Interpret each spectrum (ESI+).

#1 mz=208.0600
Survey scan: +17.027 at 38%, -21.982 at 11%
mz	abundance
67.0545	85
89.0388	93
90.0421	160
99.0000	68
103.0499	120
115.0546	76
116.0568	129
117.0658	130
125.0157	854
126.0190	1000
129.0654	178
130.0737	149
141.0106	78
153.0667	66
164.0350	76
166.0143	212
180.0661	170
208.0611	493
The ion is C12H12ClO+. What was isolated is the M+1 isotope of that ion. RT = 241 s CE 53.

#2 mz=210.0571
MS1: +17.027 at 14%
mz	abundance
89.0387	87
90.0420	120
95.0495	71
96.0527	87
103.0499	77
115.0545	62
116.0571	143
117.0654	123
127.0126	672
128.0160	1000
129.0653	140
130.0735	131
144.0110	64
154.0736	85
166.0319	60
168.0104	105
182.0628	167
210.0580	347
Probably not a sample metabolite as such: iron adduct ion, FeC9H16NO+. Confidence 0.92. RT = 248 s CE 53.

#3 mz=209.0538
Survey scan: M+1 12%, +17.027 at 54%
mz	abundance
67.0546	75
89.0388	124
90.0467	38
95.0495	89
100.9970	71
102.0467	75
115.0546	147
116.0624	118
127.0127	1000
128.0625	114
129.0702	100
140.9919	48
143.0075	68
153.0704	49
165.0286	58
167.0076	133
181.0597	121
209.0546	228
The ion is C12H12ClO+. What was isolated is the M+2 isotope of that ion. RT = 241 s CE 53.

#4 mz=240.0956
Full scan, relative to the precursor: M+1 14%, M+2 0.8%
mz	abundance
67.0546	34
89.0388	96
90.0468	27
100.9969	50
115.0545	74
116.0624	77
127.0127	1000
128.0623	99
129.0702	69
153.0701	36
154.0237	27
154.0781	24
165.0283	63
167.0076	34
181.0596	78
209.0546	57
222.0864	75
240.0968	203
The ion is C13H17ClNO+. What was isolated is the M+2 isotope of that ion. RT = 253 s CE 53.

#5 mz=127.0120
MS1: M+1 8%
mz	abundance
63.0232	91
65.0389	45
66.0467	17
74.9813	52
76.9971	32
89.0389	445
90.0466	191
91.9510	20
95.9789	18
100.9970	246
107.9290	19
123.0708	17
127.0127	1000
The ion is C7H6Cl+. What was isolated is the M+2 isotope of that ion. Confidence 0.94. RT = 241 s CE 53.

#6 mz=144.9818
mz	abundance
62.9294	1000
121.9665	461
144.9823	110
Likely inorganic or metal-containing ion. Confidence 0.80. RT = 251 s CE 53.

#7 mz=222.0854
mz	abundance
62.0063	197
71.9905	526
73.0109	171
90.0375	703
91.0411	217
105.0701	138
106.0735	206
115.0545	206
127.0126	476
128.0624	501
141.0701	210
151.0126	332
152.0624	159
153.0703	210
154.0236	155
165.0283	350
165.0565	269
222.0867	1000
The ion is C13H15ClN+. What was isolated is the M+2 isotope of that ion. The spectrum may be mixed. RT = 244 s CE 53.

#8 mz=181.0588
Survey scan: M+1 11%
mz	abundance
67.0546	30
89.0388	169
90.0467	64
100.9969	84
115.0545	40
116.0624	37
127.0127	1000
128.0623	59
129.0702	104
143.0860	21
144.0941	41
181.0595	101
The ion is C11H12Cl+. What was isolated is the M+2 isotope of that ion. RT = 241 s CE 53.

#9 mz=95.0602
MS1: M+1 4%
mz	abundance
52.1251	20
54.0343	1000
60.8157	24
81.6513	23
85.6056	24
The ion is C5H7N2+. This scan alone may not settle the call. Confidence 0.98. RT = 244 s CE 53.
Peak formulas, by exact mass: m/z 54.0343 C3H4N+ loss of C2H3N

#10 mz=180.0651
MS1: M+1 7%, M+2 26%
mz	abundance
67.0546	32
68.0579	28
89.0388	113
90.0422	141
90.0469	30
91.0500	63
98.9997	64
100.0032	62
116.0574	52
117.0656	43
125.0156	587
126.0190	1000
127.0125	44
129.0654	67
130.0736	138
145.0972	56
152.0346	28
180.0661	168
The ion is C11H12Cl+. What was isolated is the M+1 isotope of that ion. RT = 247 s CE 53.

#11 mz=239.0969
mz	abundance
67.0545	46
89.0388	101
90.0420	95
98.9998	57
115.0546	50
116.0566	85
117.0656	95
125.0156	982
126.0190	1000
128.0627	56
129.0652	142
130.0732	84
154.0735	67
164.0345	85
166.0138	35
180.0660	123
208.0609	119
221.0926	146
No annotation. The spectrum may be mixed. RT = 250 s CE 53.

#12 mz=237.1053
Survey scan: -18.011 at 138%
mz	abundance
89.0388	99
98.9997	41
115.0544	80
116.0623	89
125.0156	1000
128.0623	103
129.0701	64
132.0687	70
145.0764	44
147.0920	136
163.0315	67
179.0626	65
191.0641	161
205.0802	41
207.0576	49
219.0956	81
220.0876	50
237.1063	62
Losses from the precursor: C2H6O to 191.0641. RT = 248 s CE 53.

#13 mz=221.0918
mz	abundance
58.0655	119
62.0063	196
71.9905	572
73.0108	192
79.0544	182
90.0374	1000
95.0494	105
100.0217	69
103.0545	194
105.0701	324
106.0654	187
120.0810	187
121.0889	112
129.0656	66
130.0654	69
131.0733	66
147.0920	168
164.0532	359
Best ion formula, uncertain: C13H15ClN+. What was isolated is the M+1 isotope of that ion. The spectrum may be mixed. RT = 247 s CE 53.

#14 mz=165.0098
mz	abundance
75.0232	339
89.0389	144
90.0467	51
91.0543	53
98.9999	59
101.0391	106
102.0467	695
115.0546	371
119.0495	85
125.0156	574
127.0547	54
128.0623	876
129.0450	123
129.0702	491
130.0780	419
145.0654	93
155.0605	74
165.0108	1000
The ion is C9H6ClO+. Possibly formed in the source. The spectrum may be mixed. RT = 245 s CE 53.

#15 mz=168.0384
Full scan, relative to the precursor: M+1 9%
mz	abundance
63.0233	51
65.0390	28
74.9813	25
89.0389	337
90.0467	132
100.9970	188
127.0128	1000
The ion is C9H9ClN+. What was isolated is the M+2 isotope of that ion. RT = 241 s CE 53.

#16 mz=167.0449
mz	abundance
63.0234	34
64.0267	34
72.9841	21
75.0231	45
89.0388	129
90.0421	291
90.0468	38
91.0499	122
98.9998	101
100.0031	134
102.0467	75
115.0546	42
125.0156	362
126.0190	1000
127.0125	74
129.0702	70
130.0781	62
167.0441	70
The ion is C9H9ClN+. What was isolated is the M+1 isotope of that ion. RT = 244 s CE 53.

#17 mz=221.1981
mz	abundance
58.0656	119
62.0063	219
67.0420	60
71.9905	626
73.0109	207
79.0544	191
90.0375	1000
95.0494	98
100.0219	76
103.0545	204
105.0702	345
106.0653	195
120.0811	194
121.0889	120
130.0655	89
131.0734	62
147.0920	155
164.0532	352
No confident match or formula. The spectrum may be mixed. RT = 238 s CE 53.

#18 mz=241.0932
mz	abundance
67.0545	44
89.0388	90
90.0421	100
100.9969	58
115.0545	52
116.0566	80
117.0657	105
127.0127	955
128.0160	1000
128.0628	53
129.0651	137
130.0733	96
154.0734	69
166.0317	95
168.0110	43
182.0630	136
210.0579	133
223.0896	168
No confident match or formula. The spectrum may be mixed. RT = 250 s CE 53.

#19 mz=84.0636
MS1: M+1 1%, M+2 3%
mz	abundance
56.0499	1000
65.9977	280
C4H7N2+; most likely C4H6N2 as [M+H]+. No structure assigned. What was isolated is the M+1 isotope of that ion. Confidence 0.90. RT = 240 s CE 53.

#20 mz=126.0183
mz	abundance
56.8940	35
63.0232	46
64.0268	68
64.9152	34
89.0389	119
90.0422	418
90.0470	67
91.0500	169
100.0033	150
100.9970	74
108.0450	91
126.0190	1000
The ion is C7H6Cl+. What was isolated is the M+1 isotope of that ion. RT = 244 s CE 53.

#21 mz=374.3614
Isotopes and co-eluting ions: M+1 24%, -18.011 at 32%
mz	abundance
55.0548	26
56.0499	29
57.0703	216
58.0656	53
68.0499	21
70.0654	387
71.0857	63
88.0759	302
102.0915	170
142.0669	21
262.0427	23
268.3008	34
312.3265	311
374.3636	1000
Tentatively 2-[hexadecyl-[2-(2-hydroxyethoxy)ethyl]amino]ethanol, CCCCCCCCCCCCCCCCN(CCO)CCOCCO or a related isomer (C22H47NO3, [M+H]+). Confidence 0.58. RT = 251 s CE 53.
Peak formulas, by exact mass: m/z 374.3636 C22H48NO3+ precursor | m/z 312.3265 C20H42NO+ loss of C2H6O2 | m/z 268.3008 C18H38N+ | m/z 102.0915 C5H12NO+ | m/z 88.0759 C4H10NO+ | m/z 71.0857 C5H11+ | m/z 70.0654 C4H8N+ | m/z 68.0499 C4H6N+ | m/z 58.0656 C3H8N+ | m/z 57.0703 C4H9+ | m/z 56.0499 C3H6N+ | m/z 55.0548 C4H7+
Structure candidates for C22H47NO3 [M+H]+, most likely first: 2-[hexadecyl-[2-(2-hydroxyethoxy)ethyl]amino]ethanol, CCCCCCCCCCCCCCCCN(CCO)CCOCCO 0.58 | not listed 0.42

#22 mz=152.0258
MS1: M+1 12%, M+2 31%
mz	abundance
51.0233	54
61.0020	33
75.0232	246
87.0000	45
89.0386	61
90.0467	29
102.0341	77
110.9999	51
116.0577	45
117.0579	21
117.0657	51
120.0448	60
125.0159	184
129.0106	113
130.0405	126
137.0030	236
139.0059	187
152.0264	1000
Losses from the precursor: HCN to 125.0159. RT = 244 s CE 53.

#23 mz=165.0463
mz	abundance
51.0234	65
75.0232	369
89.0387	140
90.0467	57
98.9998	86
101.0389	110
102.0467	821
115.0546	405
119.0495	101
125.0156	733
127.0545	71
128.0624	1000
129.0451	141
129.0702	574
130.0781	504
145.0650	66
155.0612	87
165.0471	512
The ion is C10H10Cl+. Confidence 0.95. The spectrum may be mixed. RT = 247 s CE 53.
Peak formulas, by exact mass: m/z 165.0471 C10H10Cl+ precursor | m/z 130.0781 C10H10+• | m/z 129.0702 C10H9+ loss of HCl | m/z 125.0156 C7H6Cl+ loss of C3H4 | m/z 115.0546 C9H7+ loss of CH3Cl | m/z 102.0467 C8H6+• | m/z 101.0389 C8H5+ loss of C2H5Cl | m/z 98.9998 C5H4Cl+ loss of C5H6 | m/z 89.0387 C7H5+ loss of C3H5Cl | m/z 51.0234 C4H3+
Structure candidates for C10H11ClO [M+H-H2O]+, most likely first: 1-(4-chlorophenyl)cyclobutan-1-ol, OC1(c2ccc(Cl)cc2)CCC1 0.15 | 1-(2-chlorophenyl)cyclobutan-1-ol, OC1(c2ccccc2Cl)CCC1 0.05 | not listed 0.80

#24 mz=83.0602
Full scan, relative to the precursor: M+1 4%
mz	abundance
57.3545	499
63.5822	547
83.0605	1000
The ion is C4H7N2+. This scan alone may not settle the call. Some main peaks are unassigned, so the spectrum may be mixed. RT = 250 s CE 53.

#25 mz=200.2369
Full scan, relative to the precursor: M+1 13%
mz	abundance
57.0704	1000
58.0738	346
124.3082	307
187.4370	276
The ion is C13H30N+. Class: Organonitrogen compounds. Confidence 0.99. RT = 241 s CE 53.
Peak formulas, by exact mass: m/z 57.0704 C4H9+

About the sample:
Species: Rattus norvegicus
Mass spectrometer: Thermo Q Exactive Orbitrap
Sample: material: serum; time: 3 weeks treatment; treatment: vehicle (saline); health: control (group housed); chromatography: HILIC; SeQuant ZIC-HILIC (150 x 2.1mm,5um); group: Control
Data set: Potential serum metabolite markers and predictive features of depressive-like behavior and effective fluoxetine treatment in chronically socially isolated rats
